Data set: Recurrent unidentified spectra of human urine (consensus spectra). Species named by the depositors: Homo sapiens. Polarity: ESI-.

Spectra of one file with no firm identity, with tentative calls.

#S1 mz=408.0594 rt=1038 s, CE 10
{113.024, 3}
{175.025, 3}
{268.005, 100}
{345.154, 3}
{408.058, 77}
Ion C18H18NO6S2-, likely [M-H]- of C18H19NO6S2; structure open. This scan alone may not settle the call.
Fragment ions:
  408.058 precursor
  268.005 C11H8O6S-•
Possible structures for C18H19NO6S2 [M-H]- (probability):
  14% COc1ccc2c(OC(CCN)c3cccs3)cccc2c1OS(=O)(=O)O (in silico)
  86% not listed

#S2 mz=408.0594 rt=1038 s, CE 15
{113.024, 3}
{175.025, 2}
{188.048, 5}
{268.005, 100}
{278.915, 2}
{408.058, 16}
Ion C18H18NO6S2-, likely [M-H]- of C18H19NO6S2; structure open. This scan alone may not settle the call.
Fragment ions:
  408.058 precursor
  268.005 C11H8O6S-•
Possible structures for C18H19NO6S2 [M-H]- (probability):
  14% COc1ccc2c(OC(CCN)c3cccs3)cccc2c1OS(=O)(=O)O (in silico)
  86% not listed

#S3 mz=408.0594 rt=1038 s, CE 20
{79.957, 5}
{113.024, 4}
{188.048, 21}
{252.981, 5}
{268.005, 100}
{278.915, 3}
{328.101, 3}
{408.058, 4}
Ion C18H18NO6S2-, likely [M-H]- of C18H19NO6S2; structure open. This scan alone may not settle the call.
Fragment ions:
  408.058 precursor
  268.005 C11H8O6S-•
  188.048 C11H8O3-•
  113.024 C5H5O3-
Possible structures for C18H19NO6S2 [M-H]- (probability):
  14% COc1ccc2c(OC(CCN)c3cccs3)cccc2c1OS(=O)(=O)O (in silico)
  86% not listed

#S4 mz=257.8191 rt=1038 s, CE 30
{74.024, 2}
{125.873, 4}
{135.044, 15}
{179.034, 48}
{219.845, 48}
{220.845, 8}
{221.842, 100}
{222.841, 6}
Likely inorganic or metal-containing ion.

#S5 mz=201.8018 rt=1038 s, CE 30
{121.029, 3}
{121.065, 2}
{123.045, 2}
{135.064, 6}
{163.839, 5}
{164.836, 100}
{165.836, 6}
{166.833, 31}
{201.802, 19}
Likely inorganic or metal-containing ion.

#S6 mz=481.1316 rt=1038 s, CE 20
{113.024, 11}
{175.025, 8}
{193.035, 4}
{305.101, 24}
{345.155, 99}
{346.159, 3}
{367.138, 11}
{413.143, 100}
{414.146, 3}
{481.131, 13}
Losses from the precursor: C6H8O6 to 305.101. Low-mass fragments fit 113.024 C5H5O3-.

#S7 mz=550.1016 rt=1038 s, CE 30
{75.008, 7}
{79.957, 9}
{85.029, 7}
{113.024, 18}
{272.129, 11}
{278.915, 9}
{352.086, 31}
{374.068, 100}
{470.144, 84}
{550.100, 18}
Losses from the precursor: SO3 to 470.144, C6H8O6 to 374.068. Low-mass fragments fit 113.024 C5H5O3-, 85.029 C4H5O2-, 75.008 C2H3O3-. Often a marker: 113.024 (hexuronic acid or hexose fragment); isomers are possible.

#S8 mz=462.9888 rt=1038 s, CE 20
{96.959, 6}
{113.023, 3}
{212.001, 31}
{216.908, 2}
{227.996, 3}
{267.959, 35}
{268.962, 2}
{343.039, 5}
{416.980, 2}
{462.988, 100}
Likely inorganic or metal-containing ion. This scan alone may not settle the call.

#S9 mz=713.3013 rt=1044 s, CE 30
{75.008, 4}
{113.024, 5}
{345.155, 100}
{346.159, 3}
Candidate ion formulas, none certain: C29H49N2O18-, score 0.40; C34H49O16-, score 0.25; C41H45O11-, score 0.18.

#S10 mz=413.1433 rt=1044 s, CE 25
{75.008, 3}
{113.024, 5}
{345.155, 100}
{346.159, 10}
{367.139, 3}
Best ion formula, uncertain: C17H26NaO10-. This ion alone may not settle the call.
Fragment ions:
  113.024 C5H5O3-

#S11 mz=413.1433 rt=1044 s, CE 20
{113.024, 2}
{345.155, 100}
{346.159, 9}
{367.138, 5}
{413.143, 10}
Best ion formula, uncertain: C17H26NaO10-. This ion alone may not settle the call.
Fragment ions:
  413.143 precursor
  367.138 C16H24NaO8- (CH2O2 lost)

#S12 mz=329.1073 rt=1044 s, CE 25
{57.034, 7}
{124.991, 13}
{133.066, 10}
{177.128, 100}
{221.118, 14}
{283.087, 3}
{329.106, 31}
Ion C15H21O6S-, likely [M-H]- of C15H22O6S; structure open. This scan alone may not settle the call.
Fragment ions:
  329.106 precursor
  221.118 C13H17O3-
  177.128 C12H17O-
  133.066 C9H9O-
  124.991 C2H5O4S-
  57.034 C3H5O-
Possible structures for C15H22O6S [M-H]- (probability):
  21% 2-[3-(1-adamantyl)-3-oxopropanoyl]oxyethanesulfonic acid, O=C(CC(=O)C12CC3CC(CC(C3)C1)C2)OCCS(=O)(=O)O
  79% not listed

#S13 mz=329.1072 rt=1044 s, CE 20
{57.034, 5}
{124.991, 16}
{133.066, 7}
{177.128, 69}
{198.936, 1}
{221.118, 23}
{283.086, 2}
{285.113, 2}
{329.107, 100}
Ion C15H21O6S-, likely [M-H]- of C15H22O6S; structure open. This scan alone may not settle the call.
Fragment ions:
  329.107 precursor
  221.118 C13H17O3-
  177.128 C12H17O-
  133.066 C9H9O-
  124.991 C2H5O4S-
  57.034 C3H5O-
Possible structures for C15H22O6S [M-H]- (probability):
  21% 2-[3-(1-adamantyl)-3-oxopropanoyl]oxyethanesulfonic acid, O=C(CC(=O)C12CC3CC(CC(C3)C1)C2)OCCS(=O)(=O)O
  79% not listed

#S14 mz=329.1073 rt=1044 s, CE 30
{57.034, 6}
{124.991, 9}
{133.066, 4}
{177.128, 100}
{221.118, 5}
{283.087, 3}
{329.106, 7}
Ion C15H21O6S-, likely [M-H]- of C15H22O6S; structure open. This scan alone may not settle the call.
Fragment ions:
  329.106 precursor
  221.118 C13H17O3-
  177.128 C12H17O-
  133.066 C9H9O-
  124.991 C2H5O4S-
  57.034 C3H5O-
Possible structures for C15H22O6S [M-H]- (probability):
  21% 2-[3-(1-adamantyl)-3-oxopropanoyl]oxyethanesulfonic acid, O=C(CC(=O)C12CC3CC(CC(C3)C1)C2)OCCS(=O)(=O)O
  79% not listed

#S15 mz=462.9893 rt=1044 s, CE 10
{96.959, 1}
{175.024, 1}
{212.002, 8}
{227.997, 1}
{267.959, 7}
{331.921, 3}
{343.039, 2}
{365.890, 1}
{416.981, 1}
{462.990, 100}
Likely inorganic or metal-containing ion. This scan alone may not settle the call.

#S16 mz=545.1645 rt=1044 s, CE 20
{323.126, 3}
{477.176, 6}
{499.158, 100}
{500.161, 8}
Losses from the precursor: CH2O2 to 499.158. Candidate ion formulas, none certain: C22H29N2O14-, score 0.38.

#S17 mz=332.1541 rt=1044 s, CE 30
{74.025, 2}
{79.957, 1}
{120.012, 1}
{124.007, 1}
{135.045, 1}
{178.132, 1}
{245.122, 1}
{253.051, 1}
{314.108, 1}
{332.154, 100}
Ion C15H26NO5S-, likely [M-H]- of C15H27NO5S; structure open. This scan alone may not settle the call.
Fragment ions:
  332.154 precursor
  245.122 C12H21O3S- (C3H5NO2 lost)
  135.045 C8H7O2-
  124.007 C2H6NO3S-
  120.012 C3H6NO2S-
  74.025 C2H4NO2-

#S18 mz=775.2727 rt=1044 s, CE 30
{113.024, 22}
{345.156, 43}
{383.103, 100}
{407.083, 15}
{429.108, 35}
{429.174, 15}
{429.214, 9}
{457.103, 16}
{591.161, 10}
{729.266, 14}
Best ion formula, uncertain: C34H47O20-.
Fragment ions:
  729.266 C33H45O18- (CH2O2 lost)
  457.103 C12H25O18-
  429.214 C21H33O9-
  429.174 C20H29O10-
  429.108 C11H25O17-
  383.103 C10H23O15-
  345.156 C16H25O8-
  113.024 C5H5O3-

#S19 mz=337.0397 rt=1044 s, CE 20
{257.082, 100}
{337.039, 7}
Ion C15H13O7S-, likely [M-H]- of C15H14O7S; structure open.
Fragment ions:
  337.039 precursor
  257.082 C15H13O4- (SO3 lost)

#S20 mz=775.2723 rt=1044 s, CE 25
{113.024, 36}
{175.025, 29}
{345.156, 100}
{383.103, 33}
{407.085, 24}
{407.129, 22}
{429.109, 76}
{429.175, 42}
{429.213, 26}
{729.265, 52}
Best ion formula, uncertain: C34H47O20-.
Fragment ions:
  729.265 C33H45O18- (CH2O2 lost)
  429.213 C21H33O9-
  429.175 C20H29O10-
  429.109 C11H25O17-
  407.129 C27H19O4-
  383.103 C10H23O15-
  345.156 C16H25O8-
  175.025 C6H7O6-
  113.024 C5H5O3-

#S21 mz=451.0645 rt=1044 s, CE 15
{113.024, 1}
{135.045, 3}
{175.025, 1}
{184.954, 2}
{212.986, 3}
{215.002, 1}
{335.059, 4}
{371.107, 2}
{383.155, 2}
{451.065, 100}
Losses from the precursor: SO3 to 371.107. Low-mass fragments fit 113.024 C5H5O3-. Often a marker: 113.024 (hexuronic acid or hexose fragment); isomers are possible. Candidate ion formulas, none certain: C19H19N2O7S2-, score 0.13.

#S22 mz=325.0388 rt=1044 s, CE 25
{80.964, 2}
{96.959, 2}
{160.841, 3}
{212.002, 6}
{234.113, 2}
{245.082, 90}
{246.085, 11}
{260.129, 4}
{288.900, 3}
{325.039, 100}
Ion C14H13O7S-, likely [M-H]- of C14H14O7S; structure open.
Fragment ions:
  325.039 precursor
  245.082 C14H13O4- (SO3 lost)

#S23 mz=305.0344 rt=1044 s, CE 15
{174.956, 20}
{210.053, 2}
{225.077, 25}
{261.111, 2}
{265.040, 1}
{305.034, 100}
Ion C11H13O8S-, likely [M-H]- of C11H14O8S; structure open. This scan alone may not settle the call.
Fragment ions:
  305.034 precursor
  225.077 C11H13O5- (SO3 lost)
  174.956 CH3O8S-

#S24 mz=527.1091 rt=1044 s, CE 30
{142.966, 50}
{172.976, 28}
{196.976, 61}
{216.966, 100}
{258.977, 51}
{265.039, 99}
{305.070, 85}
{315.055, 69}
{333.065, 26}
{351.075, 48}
Losses from the precursor: C6H8O6 to 351.075. Candidate ion formulas, none certain: C19H27O15S-, score 0.15.

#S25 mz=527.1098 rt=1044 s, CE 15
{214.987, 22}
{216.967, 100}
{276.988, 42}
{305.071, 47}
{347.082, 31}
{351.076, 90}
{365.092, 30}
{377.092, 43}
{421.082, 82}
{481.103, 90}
Losses from the precursor: CH2O2 to 481.103, C6H8O6 to 351.076. Candidate ion formulas, none certain: C19H29O13P2-, score 0.34; C19H27O15S-, score 0.10.

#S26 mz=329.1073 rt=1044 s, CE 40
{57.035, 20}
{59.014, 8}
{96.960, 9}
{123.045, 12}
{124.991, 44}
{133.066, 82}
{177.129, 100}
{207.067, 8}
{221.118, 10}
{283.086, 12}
Ion C15H21O6S-, likely [M-H]- of C15H22O6S; structure open. This scan alone may not settle the call.
Fragment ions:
  221.118 C13H17O3-
  207.067 C11H11O4-
  177.129 C12H17O-
  133.066 C9H9O-
  124.991 C2H5O4S-
  123.045 C7H7O2-
  96.960 HO4S-
  59.014 C2H3O2-
  57.035 C3H5O-
Possible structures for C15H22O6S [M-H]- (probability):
  21% 2-[3-(1-adamantyl)-3-oxopropanoyl]oxyethanesulfonic acid, O=C(CC(=O)C12CC3CC(CC(C3)C1)C2)OCCS(=O)(=O)O
  79% not listed

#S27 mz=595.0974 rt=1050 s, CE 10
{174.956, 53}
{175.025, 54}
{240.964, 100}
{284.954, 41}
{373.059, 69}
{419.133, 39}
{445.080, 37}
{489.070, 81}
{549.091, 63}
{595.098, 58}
Losses from the precursor: CH2O2 to 549.091. Candidate ion formulas, none certain: C17H29N2O17P2-, score 0.08.

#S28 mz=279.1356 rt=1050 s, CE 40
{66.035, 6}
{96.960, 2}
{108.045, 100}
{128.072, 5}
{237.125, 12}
Ion C14H19N2O4-, likely [M-H]- of C14H20N2O4; structure open.
Fragment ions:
  237.125 C12H17N2O3- (C2H2O lost)
  128.072 C6H10NO2-
  108.045 C6H6NO-
  66.035 C4H4N-

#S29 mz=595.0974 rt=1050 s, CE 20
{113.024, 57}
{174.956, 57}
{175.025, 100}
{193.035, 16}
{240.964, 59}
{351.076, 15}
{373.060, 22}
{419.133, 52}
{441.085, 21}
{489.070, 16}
Low-mass fragments fit 113.024 C5H5O3-. Often a marker: 113.024 (hexuronic acid or hexose fragment); isomers are possible.

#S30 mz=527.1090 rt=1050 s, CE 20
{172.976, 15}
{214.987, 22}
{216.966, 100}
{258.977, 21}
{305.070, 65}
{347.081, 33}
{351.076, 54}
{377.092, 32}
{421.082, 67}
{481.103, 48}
Losses from the precursor: CH2O2 to 481.103, C6H8O6 to 351.076. Candidate ion formulas, none certain: C19H29O13P2-, score 0.24; C19H27O15S-, score 0.15; C22H24ClN2O11-, score 0.08.

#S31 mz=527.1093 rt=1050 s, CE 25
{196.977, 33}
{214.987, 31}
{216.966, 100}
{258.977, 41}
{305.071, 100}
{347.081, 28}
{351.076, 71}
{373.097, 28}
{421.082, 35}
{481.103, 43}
Losses from the precursor: CH2O2 to 481.103, C6H8O6 to 351.076. Candidate ion formulas, none certain: C19H27O15S-, score 0.14.

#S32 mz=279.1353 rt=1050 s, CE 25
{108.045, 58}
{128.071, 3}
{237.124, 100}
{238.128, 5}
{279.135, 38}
Best ion formula, uncertain: C14H19N2O4-. This scan alone may not settle the call.
Fragment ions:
  279.135 precursor
  237.124 C12H17N2O3- (C2H2O lost)
  108.045 C6H6NO-

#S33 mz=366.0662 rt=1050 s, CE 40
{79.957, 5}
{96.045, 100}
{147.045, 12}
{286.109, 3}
Candidate ion formulas, none certain: C16H16NO7S-, score 0.80. If right, neutral C16H17NO7S, [M-H]-. If C16H16NO7S-: fragment formulas: 147.045 C9H7O2-, 96.045 C5H6NO-.

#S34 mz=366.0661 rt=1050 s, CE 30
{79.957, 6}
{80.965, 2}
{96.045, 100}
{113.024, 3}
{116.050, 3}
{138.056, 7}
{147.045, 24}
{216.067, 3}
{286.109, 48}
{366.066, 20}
Losses from the precursor: SO3 to 286.109. Candidate ion formulas, none certain: C16H16NO7S-, score 0.79. If right, neutral C16H17NO7S, [M-H]-. If C16H16NO7S-: peaks explained: 286.109 C16H16NO4-, 147.045 C9H7O2-, 138.056 C7H8NO2-, 96.045 C5H6NO-.
